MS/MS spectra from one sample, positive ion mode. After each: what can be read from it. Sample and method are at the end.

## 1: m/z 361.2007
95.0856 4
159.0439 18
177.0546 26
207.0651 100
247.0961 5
Tentatively COc1c(C)c2c(c(O)c1CC=C(C)CCCC(C)C(C)=O)C(=O)OC2 (C21H28O5, [M+H]+). Class: Isocoumarans. tR 6.1 min.
Peak formulas, by exact mass: 247.0961: C14H15O4+ | 207.0651: C11H11O4+ | 177.0546: C10H9O3+ | 159.0439: C10H7O2+ | 95.0856: C7H11+
Possible structures for C21H28O5 [M+H]+ (probability): COc1c(C)c2c(c(O)c1CC=C(C)CCCC(C)C(C)=O)C(=O)OC2 0.65 | COc1c(C)c2c(c(O)c1CC=C(C)CCC=C(C)CCO)C(=O)OC2 0.12 | not listed 0.23

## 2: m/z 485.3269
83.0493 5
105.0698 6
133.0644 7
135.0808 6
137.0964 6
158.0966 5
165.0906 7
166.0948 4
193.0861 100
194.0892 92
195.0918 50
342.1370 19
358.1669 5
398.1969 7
Ion formula probably C30H45O5+. This scan alone may not settle the call. Much of the strong signal is not assigned to this ion. tR 6.1 min.

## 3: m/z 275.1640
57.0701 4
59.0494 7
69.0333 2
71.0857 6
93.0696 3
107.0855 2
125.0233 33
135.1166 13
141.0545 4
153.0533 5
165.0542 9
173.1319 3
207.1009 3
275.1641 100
Ion C17H23O3+, likely [M+H]+ of C17H22O3; structure open. Class: Pyrans. tR 6.1 min.
Peak formulas, by exact mass: 275.1641: precursor | 207.1009: C12H15O3+ (C5H8 lost) | 173.1319: C13H17+ | 165.0542: C9H9O3+ | 141.0545: C7H9O3+ | 135.1166: C10H15+ | 125.0233: C6H5O3+ | 107.0855: C8H11+ | 93.0696: C7H9+ | 71.0857: C5H11+ | 69.0333: C4H5O+ | 59.0494: C3H7O+ | 57.0701: C4H9+
Possible structures for C17H22O3 [M+H]+ (probability): Cc1c(O)cc(C2C(C)C=CC3CCCCC32)oc1=O 0.13 | CC=CC=CCCCCC=Cc1cc(O)c(C)c(=O)o1 0.04 | not listed 0.83

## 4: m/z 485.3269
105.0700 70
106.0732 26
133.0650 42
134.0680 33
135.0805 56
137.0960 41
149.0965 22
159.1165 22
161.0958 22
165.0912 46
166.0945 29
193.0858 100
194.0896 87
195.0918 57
The ion is C30H45O5+. Class: Prenol lipids. This scan alone may not settle the call. tR 6.0 min.
Peak formulas, by exact mass: 193.0858: C11H13O3+ | 165.0912: C10H13O2+ | 161.0958: C11H13O+ | 159.1165: C12H15+ | 149.0965: C10H13O+ | 137.0960: C9H13O+ | 135.0805: C9H11O+ | 133.0650: C9H9O+ | 105.0700: C8H9+

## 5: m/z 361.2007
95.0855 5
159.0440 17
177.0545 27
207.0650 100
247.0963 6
Tentatively COc1c(C)c2c(c(O)c1CC=C(C)CCCC(C)C(C)=O)C(=O)OC2 (C21H28O5, [M+H]+). Class: Isocoumarans. tR 6.0 min.
Peak formulas, by exact mass: 247.0963: C14H15O4+ | 207.0650: C11H11O4+ | 177.0545: C10H9O3+ | 159.0440: C10H7O2+ | 95.0855: C7H11+
Possible structures for C21H28O5 [M+H]+ (probability): COc1c(C)c2c(c(O)c1CC=C(C)CCCC(C)C(C)=O)C(=O)OC2 0.65 | COc1c(C)c2c(c(O)c1CC=C(C)CCC=C(C)CCO)C(=O)OC2 0.12 | not listed 0.23

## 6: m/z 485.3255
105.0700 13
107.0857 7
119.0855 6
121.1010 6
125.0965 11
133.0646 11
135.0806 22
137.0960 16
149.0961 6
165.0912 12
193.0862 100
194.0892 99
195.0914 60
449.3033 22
The ion is C30H45O5+. Class: Prenol lipids. This scan alone may not settle the call. tR 6.0 min.
Peak formulas, by exact mass: 193.0862: C11H13O3+ | 165.0912: C10H13O2+ | 149.0961: C10H13O+ | 137.0960: C9H13O+ | 135.0806: C9H11O+ | 133.0646: C9H9O+ | 125.0965: C8H13O+ | 121.1010: C9H13+ | 119.0855: C9H11+ | 107.0857: C8H11+ | 105.0700: C8H9+

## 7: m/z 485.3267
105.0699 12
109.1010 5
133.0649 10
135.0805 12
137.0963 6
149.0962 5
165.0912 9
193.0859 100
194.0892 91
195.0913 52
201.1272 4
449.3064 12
The ion is C30H45O5+. This scan alone may not settle the call. Much of the strong signal is not assigned to this ion. tR 6.0 min.

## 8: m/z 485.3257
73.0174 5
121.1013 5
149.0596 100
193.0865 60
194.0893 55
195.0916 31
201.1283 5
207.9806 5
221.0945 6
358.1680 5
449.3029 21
Ion formula probably C30H45O5+. tR 6.1 min.
Peak formulas, by exact mass: 193.0865: C11H13O3+ | 149.0596: C9H9O2+ | 121.1013: C9H13+
Possible structures for C30H44O5 [M+H]+ (probability): CC(CCC(=O)Oc1ccc(O)cc1)C1CCC2C3C(O)CC4CC(O)CCC4(C)C3CCC12C 0.07 | CC(CCC(=O)Oc1ccc(O)cc1)C1CCC2C3CCC4CC(O)CCC4(C)C3CC(O)C12C 0.05 | CC(CCC(=O)Oc1ccccc1O)C1CCC2C3C(O)CC4CC(O)CCC4(C)C3CCC12C 0.04 | not listed 0.84

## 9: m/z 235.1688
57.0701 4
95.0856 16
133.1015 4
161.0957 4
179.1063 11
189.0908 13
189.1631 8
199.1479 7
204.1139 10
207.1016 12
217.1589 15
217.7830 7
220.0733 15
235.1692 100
Likely Valerenic acid, CC(=CC1CCC(C)C2CCC(C)=C12)C(=O)O (C15H22O2, [M+H]+). Class: Prenol lipids. tR 6.0 min.
Peak formulas, by exact mass: 235.1692: precursor | 217.1589: C15H21O+ (H2O lost) | 199.1479: C15H19+ (2 H2O lost) | 189.1631: C14H21+ (CH2O2 lost) | 179.1063: C11H15O2+ (C4H8 lost) | 161.0957: C11H13O+ (C4H10O lost) | 133.1015: C10H13+ | 95.0856: C7H11+ | 57.0701: C4H9+
Possible structures for C15H22O2 [M+H]+ (probability): Valerenic acid, CC(=CC1CCC(C)C2CCC(C)=C12)C(=O)O 0.84 | Isocostic acid, C=C(C(=O)O)C1CCC2(C)CCCC(C)=C2C1 0.03 | not listed 0.13

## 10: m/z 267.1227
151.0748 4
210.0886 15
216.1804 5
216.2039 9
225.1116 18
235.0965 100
Ion C14H19O5+, likely [M+H]+ of C14H18O5; structure open. tR 6.0 min.
Peak formulas, by exact mass: 235.0965: C13H15O4+ (CH4O lost) | 225.1116: C12H17O4+ (C2H2O lost) | 210.0886: C11H14O4+• | 151.0748: C9H11O2+

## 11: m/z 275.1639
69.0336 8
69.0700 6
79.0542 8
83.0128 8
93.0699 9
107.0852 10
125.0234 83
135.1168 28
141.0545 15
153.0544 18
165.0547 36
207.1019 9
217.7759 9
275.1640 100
Ion C17H23O3+, likely [M+H]+ of C17H22O3; structure open. tR 6.0 min.
Peak formulas, by exact mass: 275.1640: precursor | 207.1019: C12H15O3+ (C5H8 lost) | 165.0547: C9H9O3+ | 153.0544: C8H9O3+ | 141.0545: C7H9O3+ | 135.1168: C10H15+ | 125.0234: C6H5O3+ | 107.0852: C8H11+ | 93.0699: C7H9+ | 83.0128: C4H3O2+ | 79.0542: C6H7+ | 69.0700: C5H9+ | 69.0336: C4H5O+
Possible structures for C17H22O3 [M+H]+ (probability): Cc1c(O)cc(C2C(C)C=CC3CCCCC32)oc1=O 0.24 | CC=CC=CCCCCC=Cc1cc(O)c(C)c(=O)o1 0.19 | not listed 0.57

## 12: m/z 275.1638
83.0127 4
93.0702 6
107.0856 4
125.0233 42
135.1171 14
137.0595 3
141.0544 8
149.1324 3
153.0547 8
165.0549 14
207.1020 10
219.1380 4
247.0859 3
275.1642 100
Ion C17H23O3+, likely [M+H]+ of C17H22O3; structure open. tR 6.1 min.
Peak formulas, by exact mass: 275.1642: precursor | 219.1380: C14H19O2+ (C3H4O lost) | 207.1020: C12H15O3+ (C5H8 lost) | 165.0549: C9H9O3+ | 153.0547: C8H9O3+ | 149.1324: C11H17+ | 141.0544: C7H9O3+ | 137.0595: C8H9O2+ | 135.1171: C10H15+ | 125.0233: C6H5O3+ | 107.0856: C8H11+ | 93.0702: C7H9+ | 83.0127: C4H3O2+
Possible structures for C17H22O3 [M+H]+ (probability): Cc1c(O)cc(C2C(C)C=CC3CCCCC32)oc1=O 0.24 | CC=CC=CCCCCC=Cc1cc(O)c(C)c(=O)o1 0.19 | not listed 0.57

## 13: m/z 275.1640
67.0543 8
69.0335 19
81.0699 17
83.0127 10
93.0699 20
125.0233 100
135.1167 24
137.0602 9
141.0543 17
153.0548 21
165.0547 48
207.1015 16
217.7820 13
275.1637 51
Ion C17H23O3+, likely [M+H]+ of C17H22O3; structure open. tR 6.1 min.
Peak formulas, by exact mass: 275.1637: precursor | 207.1015: C12H15O3+ (C5H8 lost) | 165.0547: C9H9O3+ | 153.0548: C8H9O3+ | 141.0543: C7H9O3+ | 137.0602: C8H9O2+ | 135.1167: C10H15+ | 125.0233: C6H5O3+ | 93.0699: C7H9+ | 83.0127: C4H3O2+ | 81.0699: C6H9+ | 69.0335: C4H5O+ | 67.0543: C5H7+
Possible structures for C17H22O3 [M+H]+ (probability): Cc1c(O)cc(C2C(C)C=CC3CCCCC32)oc1=O 0.24 | CC=CC=CCCCCC=Cc1cc(O)c(C)c(=O)o1 0.19 | not listed 0.57

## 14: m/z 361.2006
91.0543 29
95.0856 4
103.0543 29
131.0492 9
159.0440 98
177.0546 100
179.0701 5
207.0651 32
[M+H]+ of C21H28O5; a weak lead is COc1c(C)c2c(c(O)c1CC=C(C)CCC=C(C)CCO)C(=O)OC2 or something close to it. tR 6.0 min.
Peak formulas, by exact mass: 207.0651: C11H11O4+ | 179.0701: C10H11O3+ | 177.0546: C10H9O3+ | 159.0440: C10H7O2+ | 131.0492: C9H7O+ | 103.0543: C8H7+ | 95.0856: C7H11+ | 91.0543: C7H7+
Possible structures for C21H28O5 [M+H]+ (probability): COc1c(C)c2c(c(O)c1CC=C(C)CCCC(C)C(C)=O)C(=O)OC2 0.30 | COc1c(C)c2c(c(O)c1CC=C(C)CCC=C(C)CCO)C(=O)OC2 0.23 | not listed 0.47

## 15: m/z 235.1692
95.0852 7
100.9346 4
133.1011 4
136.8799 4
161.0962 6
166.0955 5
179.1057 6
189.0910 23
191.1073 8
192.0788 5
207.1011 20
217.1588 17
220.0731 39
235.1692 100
The ion is C15H23O2+. tR 6.1 min.

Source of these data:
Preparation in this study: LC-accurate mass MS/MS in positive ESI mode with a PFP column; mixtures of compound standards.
Run details: run type: standard; material: mixture of reference compounds (metabolites and exposome chemicals); method: positive ESI, PFP column
Dataset: 2022 CASMI Contest - Raw Data
